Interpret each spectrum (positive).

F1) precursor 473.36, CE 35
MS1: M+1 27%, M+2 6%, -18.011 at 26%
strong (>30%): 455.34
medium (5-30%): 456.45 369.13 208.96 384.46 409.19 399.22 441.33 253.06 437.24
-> Tentative composition C30H49O4+. This spectrum alone may not be enough to confirm it. Retention 5695 s.

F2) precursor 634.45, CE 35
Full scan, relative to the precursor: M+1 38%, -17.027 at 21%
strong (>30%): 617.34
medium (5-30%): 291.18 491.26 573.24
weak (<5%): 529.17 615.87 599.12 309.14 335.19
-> Tentative composition C33H64NO10+. This spectrum alone may not be enough to confirm it. Retention 5707 s.

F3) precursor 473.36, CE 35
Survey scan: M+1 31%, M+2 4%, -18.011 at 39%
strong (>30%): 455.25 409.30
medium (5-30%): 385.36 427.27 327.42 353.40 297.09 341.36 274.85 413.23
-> Tentative composition C30H49O4+. This spectrum alone may not be enough to confirm it. Retention 5643 s.

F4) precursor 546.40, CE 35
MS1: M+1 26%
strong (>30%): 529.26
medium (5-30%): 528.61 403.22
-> Tentative composition C29H56NO8+. This spectrum alone may not be enough to confirm it. Retention 5748 s.

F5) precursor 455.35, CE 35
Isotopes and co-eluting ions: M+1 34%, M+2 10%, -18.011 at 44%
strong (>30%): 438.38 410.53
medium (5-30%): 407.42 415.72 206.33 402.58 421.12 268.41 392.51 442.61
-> Tentative composition C30H47O3+. This spectrum alone may not be enough to confirm it. Retention 5632 s.

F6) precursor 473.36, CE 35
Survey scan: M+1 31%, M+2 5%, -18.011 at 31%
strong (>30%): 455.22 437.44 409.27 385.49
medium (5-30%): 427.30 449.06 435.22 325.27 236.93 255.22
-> Tentative composition C30H49O4+. This spectrum alone may not be enough to confirm it. Retention 5671 s.

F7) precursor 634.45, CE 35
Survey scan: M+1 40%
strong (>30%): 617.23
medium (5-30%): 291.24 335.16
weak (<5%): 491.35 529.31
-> Tentative composition C33H64NO10+. This spectrum alone may not be enough to confirm it. Retention 5679 s.

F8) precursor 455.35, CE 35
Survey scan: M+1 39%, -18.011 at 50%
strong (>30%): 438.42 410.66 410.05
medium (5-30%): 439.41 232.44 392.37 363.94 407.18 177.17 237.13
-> Tentative composition C30H47O3+. This spectrum alone may not be enough to confirm it. Retention 5627 s.

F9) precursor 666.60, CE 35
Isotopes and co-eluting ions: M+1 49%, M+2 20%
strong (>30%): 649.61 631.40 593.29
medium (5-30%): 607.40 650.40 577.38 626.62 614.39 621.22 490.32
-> Tentative composition C41H80NO5+. This spectrum alone may not be enough to confirm it. Retention 5715 s.

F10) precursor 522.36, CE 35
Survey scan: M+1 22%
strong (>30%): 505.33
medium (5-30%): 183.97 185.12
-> Tentative composition C26H53NO7P+. This spectrum alone may not be enough to confirm it. Retention 5711 s.

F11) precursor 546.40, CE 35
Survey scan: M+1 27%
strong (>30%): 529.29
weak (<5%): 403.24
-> Tentative composition C29H56NO8+. This spectrum alone may not be enough to confirm it. Retention 5721 s.

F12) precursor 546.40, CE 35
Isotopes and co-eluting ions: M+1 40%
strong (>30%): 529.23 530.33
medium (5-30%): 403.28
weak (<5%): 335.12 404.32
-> Tentative composition C29H56NO8+. This spectrum alone may not be enough to confirm it. Retention 5737 s.

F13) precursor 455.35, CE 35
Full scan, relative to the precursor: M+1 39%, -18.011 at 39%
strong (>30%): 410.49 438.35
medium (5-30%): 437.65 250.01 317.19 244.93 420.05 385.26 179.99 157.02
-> Tentative composition C30H47O3+. This spectrum alone may not be enough to confirm it. Retention 5635 s.

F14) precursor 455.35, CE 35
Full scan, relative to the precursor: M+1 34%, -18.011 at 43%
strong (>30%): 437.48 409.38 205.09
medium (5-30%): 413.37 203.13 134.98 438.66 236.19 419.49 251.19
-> Tentative composition C30H47O3+. This spectrum alone may not be enough to confirm it. Retention 5674 s.

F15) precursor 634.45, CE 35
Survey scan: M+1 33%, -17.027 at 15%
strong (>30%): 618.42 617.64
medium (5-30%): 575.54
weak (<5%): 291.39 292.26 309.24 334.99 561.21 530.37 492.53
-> Tentative composition C33H64NO10+. This spectrum alone may not be enough to confirm it. Retention 5691 s.

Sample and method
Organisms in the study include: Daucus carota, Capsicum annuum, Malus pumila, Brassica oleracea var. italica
Instrument: LTQ-FT (Thermo Fisher Scientific)
Run details: isolate: KDRI2022_SE62_KP015; organism: Fragaria x ananassa; tissue: fruit
Study: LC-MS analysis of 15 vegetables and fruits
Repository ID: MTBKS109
